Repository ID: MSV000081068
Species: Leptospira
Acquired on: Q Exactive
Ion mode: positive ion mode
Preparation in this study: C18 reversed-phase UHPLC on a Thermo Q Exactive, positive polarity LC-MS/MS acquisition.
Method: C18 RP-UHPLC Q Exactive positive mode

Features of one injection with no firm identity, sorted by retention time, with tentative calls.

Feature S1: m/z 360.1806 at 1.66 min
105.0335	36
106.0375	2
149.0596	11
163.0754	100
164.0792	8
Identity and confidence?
Tentatively Di(propylene glycol) dibenzoate, CC(COCC(C)OC(=O)c1ccccc1)OC(=O)c1ccccc1 (C20H22O5, [M+NH4]+). Class: Benzene and substituted derivatives. Confidence 0.63.
Peak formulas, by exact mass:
105.0335 = C7H5O+
149.0596 = C9H9O2+
163.0754 = C10H11O2+
Candidates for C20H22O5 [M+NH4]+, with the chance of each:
Di(propylene glycol) dibenzoate, CC(COCC(C)OC(=O)c1ccccc1)OC(=O)c1ccccc1 (0.63)
2-(2-benzoyloxypropoxy)propyl benzoate, CC(COC(=O)c1ccccc1)OCC(C)OC(=O)c1ccccc1 (0.14)
2-(1-benzoyloxypropan-2-yloxy)propyl benzoate, CC(COC(=O)c1ccccc1)OC(C)COC(=O)c1ccccc1 (0.06)
3-(3-benzoyloxypropoxy)propyl benzoate, O=C(OCCCOCCCOC(=O)c1ccccc1)c1ccccc1 (0.04)
other (0.13)

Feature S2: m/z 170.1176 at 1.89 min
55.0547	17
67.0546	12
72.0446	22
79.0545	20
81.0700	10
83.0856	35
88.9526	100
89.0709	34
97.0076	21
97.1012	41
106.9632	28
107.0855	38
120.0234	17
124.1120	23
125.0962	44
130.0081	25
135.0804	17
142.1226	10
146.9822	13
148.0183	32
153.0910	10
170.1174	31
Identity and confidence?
Ion formula C9H16NO2+; adduct and structure open. Confidence 0.98.
Peak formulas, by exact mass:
55.0547 = C4H7+
67.0546 = C5H7+
72.0446 = C3H6NO+ (loss of C6H10O)
79.0545 = C6H7+ (loss of C3H9NO2)
81.0700 = C6H9+ (loss of C3H7NO2)
83.0856 = C6H11+ (loss of C3H5NO2)
97.1012 = C7H13+ (loss of C2H3NO2)
107.0855 = C8H11+ (loss of CH5NO2)
124.1120 = C8H14N+ (loss of CH2O2)
125.0962 = C8H13O+ (loss of CH3NO)
135.0804 = C9H11O+ (loss of H2O + NH3)
142.1226 = C8H16NO+ (loss of CO)
153.0910 = C9H13O2+ (loss of NH3)
170.1174 = C9H16NO2+ precursor

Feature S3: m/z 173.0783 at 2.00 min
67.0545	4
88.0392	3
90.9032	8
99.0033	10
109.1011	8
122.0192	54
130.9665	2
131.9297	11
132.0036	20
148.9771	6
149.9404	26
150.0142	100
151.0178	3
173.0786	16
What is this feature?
Ion formula probably C6H14NaO4+. This spectrum alone may not be enough to confirm it. Some main peaks are unassigned, so the spectrum may be mixed.

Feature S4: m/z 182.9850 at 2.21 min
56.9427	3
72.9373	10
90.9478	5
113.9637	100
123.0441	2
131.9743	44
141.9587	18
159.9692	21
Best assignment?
Likely inorganic or metal-containing ion. Confidence 0.80.

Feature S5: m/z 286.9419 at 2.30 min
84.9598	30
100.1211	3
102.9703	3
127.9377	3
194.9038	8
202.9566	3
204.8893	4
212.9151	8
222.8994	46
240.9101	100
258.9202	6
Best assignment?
Likely inorganic or metal-containing ion. Confidence 0.80.

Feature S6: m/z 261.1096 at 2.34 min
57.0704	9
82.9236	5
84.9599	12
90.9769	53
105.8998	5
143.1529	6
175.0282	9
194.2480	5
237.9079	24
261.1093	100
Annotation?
Ion formula C13H18NaO4+; adduct and structure open. Another ion of the same compound would help confirm this.

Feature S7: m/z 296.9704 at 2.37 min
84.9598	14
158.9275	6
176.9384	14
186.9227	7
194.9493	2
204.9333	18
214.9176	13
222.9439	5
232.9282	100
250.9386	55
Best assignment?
Likely inorganic or metal-containing ion. Confidence 0.80.

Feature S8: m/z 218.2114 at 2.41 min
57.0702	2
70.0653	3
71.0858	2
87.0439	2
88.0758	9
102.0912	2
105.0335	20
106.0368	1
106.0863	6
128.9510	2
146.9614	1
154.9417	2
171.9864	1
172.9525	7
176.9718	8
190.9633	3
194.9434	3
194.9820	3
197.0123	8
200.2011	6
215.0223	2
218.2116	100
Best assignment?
Ion formula C12H28NO2+; adduct and structure open.

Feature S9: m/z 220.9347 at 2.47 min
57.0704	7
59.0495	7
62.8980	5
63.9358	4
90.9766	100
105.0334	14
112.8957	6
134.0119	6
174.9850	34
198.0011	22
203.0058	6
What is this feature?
Likely inorganic or metal-containing ion. A better scan would help confirm this. Confidence 0.78.

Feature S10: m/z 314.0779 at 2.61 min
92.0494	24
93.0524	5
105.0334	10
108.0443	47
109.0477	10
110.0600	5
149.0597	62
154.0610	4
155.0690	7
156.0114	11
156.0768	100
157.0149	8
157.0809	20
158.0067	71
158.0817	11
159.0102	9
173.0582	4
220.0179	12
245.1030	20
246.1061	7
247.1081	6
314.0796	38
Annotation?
No confident formula. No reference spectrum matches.

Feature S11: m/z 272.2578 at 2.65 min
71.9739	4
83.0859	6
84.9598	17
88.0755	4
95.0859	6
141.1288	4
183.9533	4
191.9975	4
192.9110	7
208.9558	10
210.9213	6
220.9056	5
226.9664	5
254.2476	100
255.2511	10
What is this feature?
Ion C16H34NO2+, likely [M+H]+ of C16H33NO2; structure open. Confidence 0.87.
Peak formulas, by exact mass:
83.0859 = C6H11+
88.0755 = C4H10NO+
95.0859 = C7H11+
254.2476 = C16H32NO+ (loss of H2O)

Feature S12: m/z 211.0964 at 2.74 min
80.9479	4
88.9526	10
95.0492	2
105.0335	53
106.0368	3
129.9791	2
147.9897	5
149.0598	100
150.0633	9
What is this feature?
[M+H]+ of C11H14O4, probably 2-(2-Hydroxyethoxy)ethyl benzoate, O=C(OCCOCCO)c1ccccc1. Confidence 0.75.
Peak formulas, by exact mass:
105.0335 = C7H5O+ benzoyl
149.0598 = C9H9O2+ (loss of C2H6O2)
Candidates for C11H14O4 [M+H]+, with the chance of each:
2-(2-Hydroxyethoxy)ethyl benzoate, O=C(OCCOCCO)c1ccccc1 (0.75)
other (0.25)

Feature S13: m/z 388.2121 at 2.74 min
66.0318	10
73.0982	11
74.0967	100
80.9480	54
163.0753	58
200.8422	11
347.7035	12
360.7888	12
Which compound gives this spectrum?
Ion formula probably C22H30NO5+. A better scan would help confirm this. Confidence 0.87.
Peak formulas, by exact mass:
74.0967 = C4H12N+
163.0753 = C10H11O2+

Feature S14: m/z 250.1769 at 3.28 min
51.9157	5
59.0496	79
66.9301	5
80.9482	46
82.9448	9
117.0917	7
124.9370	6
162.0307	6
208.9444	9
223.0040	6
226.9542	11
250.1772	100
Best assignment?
Ion C13H25NNaO2+, likely [M+Na]+ of C13H25NO2; structure open. Another ion of the same compound would help confirm this. Confidence 0.78.
Peak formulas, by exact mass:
59.0496 = C3H7O+
117.0917 = C6H13O2+
250.1772 = C13H25NNaO2+ precursor

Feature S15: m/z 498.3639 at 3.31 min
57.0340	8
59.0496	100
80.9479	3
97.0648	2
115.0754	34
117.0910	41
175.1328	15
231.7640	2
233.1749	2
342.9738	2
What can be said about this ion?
Ion C24H52NO9+, likely [M+NH4]+ of C24H48O9; structure open. Class: Organooxygen compounds. Confidence 0.88.
Peak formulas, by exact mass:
57.0340 = C3H5O+
59.0496 = C3H7O+
115.0754 = C6H11O2+
117.0910 = C6H13O2+
175.1328 = C9H19O3+

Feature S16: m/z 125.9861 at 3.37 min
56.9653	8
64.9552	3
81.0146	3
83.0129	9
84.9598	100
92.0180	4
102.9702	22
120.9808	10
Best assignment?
Probably not a sample metabolite as such: calcium adduct ion, CaC3H4NO2+. Confidence 0.65.

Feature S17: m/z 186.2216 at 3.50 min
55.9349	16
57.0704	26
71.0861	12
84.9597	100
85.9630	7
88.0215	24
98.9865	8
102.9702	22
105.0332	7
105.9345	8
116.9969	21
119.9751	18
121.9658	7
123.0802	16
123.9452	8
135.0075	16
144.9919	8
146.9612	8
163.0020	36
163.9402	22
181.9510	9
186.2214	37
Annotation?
Ion formula C12H28N+; adduct and structure open. A better scan would help confirm this. Some main peaks are unassigned, so the spectrum may be mixed.

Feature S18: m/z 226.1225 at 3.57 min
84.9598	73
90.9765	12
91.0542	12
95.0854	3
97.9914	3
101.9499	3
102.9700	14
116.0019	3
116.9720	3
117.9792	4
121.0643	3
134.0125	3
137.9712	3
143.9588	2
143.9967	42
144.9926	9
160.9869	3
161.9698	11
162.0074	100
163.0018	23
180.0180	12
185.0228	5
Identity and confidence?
Ion formula probably C15H16NO+. Some main peaks are unassigned, so the spectrum may be mixed.

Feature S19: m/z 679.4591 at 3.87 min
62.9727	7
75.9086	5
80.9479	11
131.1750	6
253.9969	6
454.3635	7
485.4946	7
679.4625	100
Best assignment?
Ion formula C33H68NaO12+; adduct and structure open. Another ion of the same compound would help confirm this.

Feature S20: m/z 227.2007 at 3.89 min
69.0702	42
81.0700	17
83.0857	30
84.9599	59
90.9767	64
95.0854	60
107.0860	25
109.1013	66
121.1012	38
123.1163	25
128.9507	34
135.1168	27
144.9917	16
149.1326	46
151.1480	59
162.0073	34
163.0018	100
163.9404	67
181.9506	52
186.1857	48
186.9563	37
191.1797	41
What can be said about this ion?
Ion C14H27O2+, likely [M+H]+ of C14H26O2; structure open. Some main peaks are unassigned, so the spectrum may be mixed.

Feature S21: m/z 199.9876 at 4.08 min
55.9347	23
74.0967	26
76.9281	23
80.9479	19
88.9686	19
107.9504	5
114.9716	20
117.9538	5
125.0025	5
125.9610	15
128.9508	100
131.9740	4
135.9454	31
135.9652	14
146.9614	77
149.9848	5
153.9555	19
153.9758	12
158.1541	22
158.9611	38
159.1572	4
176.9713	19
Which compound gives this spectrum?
Likely inorganic or metal-containing ion. Confidence 0.80.

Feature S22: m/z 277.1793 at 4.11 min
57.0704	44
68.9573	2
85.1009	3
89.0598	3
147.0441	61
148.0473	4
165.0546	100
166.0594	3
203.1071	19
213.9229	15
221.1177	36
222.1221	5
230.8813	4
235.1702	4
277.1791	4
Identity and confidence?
[M+H]+ of C17H24O3, probably 3,5-Di-tert-butyl-4-hydroxycinnamic acid, (E)-, CC(C)(C)c1cc(C=CC(=O)O)cc(C(C)(C)C)c1O. Confidence 0.71.
Peak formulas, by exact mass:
57.0704 = C4H9+
147.0441 = C9H7O2+ coumaroyl acylium
165.0546 = C9H9O3+
203.1071 = C13H15O2+ (loss of C4H10O)
221.1177 = C13H17O3+ (loss of C4H8)
277.1791 = C17H25O3+ precursor
Candidates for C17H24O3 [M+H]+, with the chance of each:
3,5-Di-tert-butyl-4-hydroxycinnamic acid, (E)-, CC(C)(C)c1cc(C=CC(=O)O)cc(C(C)(C)C)c1O (0.71)
6,8-ditert-butyl-2-hydroxy-2,3-dihydrochromen-4-one, CC(C)(C)c1cc2c(c(C(C)(C)C)c1)OC(O)CC2=O (0.04)
other (0.25)
